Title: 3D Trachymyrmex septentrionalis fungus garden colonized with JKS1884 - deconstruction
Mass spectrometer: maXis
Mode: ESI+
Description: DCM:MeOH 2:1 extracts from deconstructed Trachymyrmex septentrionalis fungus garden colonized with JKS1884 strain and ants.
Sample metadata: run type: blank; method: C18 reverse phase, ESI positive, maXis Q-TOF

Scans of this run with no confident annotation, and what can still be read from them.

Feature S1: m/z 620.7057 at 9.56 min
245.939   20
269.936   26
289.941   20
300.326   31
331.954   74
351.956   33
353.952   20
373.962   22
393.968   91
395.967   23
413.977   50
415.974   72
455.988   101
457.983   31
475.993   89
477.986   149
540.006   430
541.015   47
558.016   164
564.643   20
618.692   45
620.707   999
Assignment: Likely inorganic or metal-containing ion. Estimated probability 0.80.

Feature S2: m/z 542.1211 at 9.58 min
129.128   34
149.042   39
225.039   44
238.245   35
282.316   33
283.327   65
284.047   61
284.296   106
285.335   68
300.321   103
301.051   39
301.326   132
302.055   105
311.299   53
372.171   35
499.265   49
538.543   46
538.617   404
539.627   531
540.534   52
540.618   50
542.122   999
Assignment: Fragments with one fitting formula: 129.128 C8H17O+. No confident formula. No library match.

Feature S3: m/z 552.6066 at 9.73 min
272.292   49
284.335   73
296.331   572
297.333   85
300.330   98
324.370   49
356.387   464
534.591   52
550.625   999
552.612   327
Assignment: Best ion formula, uncertain: C37H78NO+.

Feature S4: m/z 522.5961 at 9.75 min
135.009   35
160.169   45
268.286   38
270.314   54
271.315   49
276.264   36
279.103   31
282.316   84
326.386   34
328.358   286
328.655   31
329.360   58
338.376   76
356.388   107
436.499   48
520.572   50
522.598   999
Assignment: Best ion formula, uncertain: C36H76N+.

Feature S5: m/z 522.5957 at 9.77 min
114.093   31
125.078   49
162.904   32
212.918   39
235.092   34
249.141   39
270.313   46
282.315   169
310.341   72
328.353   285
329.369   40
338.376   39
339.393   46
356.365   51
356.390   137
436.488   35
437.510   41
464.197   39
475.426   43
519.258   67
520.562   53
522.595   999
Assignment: Best ion formula, uncertain: C36H76N+.

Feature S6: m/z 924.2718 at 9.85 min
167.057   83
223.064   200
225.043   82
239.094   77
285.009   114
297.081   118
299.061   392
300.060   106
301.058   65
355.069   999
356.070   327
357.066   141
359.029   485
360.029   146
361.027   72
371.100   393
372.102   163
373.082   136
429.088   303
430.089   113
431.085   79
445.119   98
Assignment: Likely siloxane background ion. Estimated probability 0.95.

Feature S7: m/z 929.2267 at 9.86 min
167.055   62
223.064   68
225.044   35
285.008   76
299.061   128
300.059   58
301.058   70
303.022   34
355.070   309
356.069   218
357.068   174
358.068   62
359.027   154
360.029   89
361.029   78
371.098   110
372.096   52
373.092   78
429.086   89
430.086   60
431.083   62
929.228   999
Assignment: Likely siloxane background ion. Estimated probability 0.95.

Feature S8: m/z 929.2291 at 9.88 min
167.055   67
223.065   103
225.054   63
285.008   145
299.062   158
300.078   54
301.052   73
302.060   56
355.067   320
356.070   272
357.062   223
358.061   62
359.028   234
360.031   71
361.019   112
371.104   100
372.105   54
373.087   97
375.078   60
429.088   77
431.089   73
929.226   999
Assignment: Likely siloxane background ion. Estimated probability 0.95.

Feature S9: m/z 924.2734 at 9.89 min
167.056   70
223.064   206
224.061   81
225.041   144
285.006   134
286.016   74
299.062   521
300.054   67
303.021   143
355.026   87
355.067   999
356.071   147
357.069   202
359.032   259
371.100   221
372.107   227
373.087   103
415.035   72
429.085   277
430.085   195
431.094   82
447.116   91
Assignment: Likely siloxane background ion. Estimated probability 0.95.

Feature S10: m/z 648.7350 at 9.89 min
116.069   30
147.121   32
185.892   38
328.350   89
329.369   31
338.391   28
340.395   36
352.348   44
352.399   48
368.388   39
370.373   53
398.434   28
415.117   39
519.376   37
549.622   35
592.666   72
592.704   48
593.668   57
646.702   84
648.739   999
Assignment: Best ion formula, uncertain: C45H94N+. A better scan would help confirm this.

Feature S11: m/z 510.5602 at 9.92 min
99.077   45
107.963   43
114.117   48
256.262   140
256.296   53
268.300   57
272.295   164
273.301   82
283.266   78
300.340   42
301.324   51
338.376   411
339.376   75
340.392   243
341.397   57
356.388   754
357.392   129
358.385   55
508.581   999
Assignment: Best ion formula, uncertain: C34H72NO+. A better scan would help confirm this.

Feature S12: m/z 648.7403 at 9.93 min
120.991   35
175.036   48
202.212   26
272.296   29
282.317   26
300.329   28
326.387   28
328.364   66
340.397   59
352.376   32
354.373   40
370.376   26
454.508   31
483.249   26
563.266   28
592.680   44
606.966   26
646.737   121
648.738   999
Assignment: Best ion formula, uncertain: C45H94N+. A better scan would help confirm this.

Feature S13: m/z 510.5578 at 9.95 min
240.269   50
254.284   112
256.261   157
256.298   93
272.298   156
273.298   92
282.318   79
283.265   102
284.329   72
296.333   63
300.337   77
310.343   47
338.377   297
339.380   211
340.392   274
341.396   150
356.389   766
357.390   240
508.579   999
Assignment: Best ion formula, uncertain: C34H72NO+. A better scan would help confirm this.

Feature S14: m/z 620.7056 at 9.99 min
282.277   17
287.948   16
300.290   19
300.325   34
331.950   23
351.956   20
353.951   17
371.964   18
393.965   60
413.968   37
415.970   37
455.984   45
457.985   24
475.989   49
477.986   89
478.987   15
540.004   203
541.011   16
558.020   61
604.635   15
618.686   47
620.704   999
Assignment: Likely inorganic or metal-containing ion. Estimated probability 0.80.

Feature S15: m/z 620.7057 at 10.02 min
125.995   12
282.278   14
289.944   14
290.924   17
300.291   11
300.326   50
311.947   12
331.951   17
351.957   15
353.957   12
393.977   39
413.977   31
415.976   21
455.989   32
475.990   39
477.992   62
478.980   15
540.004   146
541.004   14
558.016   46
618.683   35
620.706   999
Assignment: Likely inorganic or metal-containing ion. Estimated probability 0.80.

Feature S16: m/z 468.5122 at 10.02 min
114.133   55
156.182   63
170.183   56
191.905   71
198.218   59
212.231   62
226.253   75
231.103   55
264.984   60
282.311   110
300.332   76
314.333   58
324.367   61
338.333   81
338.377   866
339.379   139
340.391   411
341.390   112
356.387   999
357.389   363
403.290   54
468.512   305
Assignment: Best ion formula, uncertain: C31H66NO+.

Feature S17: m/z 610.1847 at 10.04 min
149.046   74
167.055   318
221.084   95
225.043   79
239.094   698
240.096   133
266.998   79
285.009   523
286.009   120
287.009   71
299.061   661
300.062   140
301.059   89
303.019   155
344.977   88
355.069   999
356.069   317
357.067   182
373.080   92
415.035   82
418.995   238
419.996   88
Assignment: Likely siloxane background ion. A better scan would help confirm this. Estimated probability 0.93.

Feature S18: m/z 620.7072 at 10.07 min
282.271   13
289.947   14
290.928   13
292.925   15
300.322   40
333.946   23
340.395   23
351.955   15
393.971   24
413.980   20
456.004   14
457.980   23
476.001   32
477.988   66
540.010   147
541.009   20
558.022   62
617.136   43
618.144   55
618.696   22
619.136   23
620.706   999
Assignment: Likely inorganic or metal-containing ion. Estimated probability 0.80.

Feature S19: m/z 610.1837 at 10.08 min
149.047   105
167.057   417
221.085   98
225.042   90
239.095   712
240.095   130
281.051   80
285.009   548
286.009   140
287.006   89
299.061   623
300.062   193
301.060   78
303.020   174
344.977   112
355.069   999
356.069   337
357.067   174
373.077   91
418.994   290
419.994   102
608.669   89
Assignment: Likely siloxane background ion. A better scan would help confirm this. Estimated probability 0.93.

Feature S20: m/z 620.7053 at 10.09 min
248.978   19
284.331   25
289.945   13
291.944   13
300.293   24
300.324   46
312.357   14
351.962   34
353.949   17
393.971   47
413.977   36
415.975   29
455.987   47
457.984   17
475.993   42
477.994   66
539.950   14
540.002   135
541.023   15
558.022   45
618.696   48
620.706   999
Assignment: Likely inorganic or metal-containing ion. Estimated probability 0.80.

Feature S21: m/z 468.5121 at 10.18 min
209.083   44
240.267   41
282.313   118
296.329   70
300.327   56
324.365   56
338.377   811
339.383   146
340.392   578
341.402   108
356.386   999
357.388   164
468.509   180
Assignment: Best ion formula, uncertain: C31H66NO+.

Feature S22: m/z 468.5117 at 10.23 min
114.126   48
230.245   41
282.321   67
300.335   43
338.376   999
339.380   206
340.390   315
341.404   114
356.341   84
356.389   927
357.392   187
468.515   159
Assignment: Best ion formula, uncertain: C31H66NO+.
